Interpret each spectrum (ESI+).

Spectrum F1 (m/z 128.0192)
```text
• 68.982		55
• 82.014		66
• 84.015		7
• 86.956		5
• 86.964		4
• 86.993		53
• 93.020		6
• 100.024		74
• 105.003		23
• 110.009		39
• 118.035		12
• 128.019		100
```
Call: Reads as magnesium adduct ion (MgC3H6NO3+). Eluted at 0.8 min.

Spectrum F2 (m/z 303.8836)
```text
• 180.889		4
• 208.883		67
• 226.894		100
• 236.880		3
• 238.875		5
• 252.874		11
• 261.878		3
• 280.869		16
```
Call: Likely inorganic or metal-containing ion. Eluted at 0.2 min.

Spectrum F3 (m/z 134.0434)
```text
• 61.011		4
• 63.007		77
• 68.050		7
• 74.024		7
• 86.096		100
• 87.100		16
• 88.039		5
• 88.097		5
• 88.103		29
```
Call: Fragments with one fitting formula: 88.039 C3H6NO2+, 74.024 C2H4NO2+, 68.050 C4H6N+. Formula: undetermined. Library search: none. Eluted at 1.4 min.

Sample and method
Source: Arabidopsis thaliana
MS platform: Q Exactive
Genotype: tt4-2 mutant expressing kava SPS2
Project: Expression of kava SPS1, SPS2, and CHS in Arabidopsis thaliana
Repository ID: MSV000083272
